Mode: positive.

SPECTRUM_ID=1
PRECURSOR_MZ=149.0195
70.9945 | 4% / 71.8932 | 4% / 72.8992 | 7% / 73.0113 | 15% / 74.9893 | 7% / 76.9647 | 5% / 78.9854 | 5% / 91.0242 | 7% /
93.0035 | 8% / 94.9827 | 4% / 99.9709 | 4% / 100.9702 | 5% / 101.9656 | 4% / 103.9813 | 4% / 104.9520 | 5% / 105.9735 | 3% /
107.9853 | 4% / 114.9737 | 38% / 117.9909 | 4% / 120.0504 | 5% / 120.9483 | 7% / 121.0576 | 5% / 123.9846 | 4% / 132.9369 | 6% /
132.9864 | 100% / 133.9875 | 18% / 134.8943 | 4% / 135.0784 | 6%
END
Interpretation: Reads as inorganic or metal-containing ion. Elutes at 0.3 min.

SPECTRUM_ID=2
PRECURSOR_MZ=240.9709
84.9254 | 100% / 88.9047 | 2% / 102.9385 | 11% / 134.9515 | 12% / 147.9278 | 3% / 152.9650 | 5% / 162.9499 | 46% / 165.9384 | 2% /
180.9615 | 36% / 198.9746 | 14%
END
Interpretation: Reads as inorganic or metal-containing ion. Elutes at 0.1 min.

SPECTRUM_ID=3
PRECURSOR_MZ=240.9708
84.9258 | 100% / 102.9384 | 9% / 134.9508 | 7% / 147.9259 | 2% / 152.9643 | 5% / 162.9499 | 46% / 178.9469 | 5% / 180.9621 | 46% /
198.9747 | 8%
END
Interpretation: Reads as inorganic or metal-containing ion. Elutes at 0.0 min.

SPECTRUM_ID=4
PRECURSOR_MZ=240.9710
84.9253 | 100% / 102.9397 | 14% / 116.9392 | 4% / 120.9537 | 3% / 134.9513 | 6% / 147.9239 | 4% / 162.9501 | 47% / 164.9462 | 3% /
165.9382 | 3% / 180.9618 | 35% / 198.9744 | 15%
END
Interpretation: Reads as inorganic or metal-containing ion. Elutes at 0.0 min.

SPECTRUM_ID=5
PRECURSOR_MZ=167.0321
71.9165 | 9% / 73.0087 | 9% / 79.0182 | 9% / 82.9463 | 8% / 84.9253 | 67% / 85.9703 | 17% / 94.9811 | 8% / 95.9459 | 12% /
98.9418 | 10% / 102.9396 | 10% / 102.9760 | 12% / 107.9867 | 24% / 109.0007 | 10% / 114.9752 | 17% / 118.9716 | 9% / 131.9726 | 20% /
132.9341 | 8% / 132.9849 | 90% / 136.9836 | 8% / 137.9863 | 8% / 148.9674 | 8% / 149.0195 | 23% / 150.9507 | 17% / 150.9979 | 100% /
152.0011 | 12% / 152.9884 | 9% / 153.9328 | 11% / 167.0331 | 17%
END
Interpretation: Precursor loses H2O to 149.0195. Elutes at 0.3 min.

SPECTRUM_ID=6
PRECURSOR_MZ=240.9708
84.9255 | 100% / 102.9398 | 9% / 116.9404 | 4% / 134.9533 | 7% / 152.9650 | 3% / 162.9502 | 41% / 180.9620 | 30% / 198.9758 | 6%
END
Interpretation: Reads as inorganic or metal-containing ion. Elutes at 0.1 min.

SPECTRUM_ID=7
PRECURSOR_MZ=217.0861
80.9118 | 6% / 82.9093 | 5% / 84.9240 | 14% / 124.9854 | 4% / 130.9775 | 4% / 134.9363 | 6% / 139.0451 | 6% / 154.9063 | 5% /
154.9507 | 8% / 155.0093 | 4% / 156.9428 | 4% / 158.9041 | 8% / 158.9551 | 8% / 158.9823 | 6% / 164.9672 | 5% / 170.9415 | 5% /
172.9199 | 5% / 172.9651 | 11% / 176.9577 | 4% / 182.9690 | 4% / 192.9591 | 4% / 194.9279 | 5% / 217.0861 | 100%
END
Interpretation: Ion formula probably C13H13O3+. This scan alone may not settle the call. Elutes at 0.2 min.

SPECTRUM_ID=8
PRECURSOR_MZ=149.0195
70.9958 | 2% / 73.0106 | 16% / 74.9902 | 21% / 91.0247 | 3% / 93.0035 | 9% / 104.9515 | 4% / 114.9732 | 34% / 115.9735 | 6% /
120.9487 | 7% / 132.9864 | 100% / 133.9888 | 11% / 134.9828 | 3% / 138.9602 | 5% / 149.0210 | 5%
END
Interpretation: Reads as inorganic or metal-containing ion. Elutes at 0.6 min.

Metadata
Sample origin: Rivulariaceae (cyanobacteria)
MS platform: maXis
Sample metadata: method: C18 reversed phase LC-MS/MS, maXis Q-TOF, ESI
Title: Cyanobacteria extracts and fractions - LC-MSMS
Tags: Rivulariaceae, Cyanobacteria
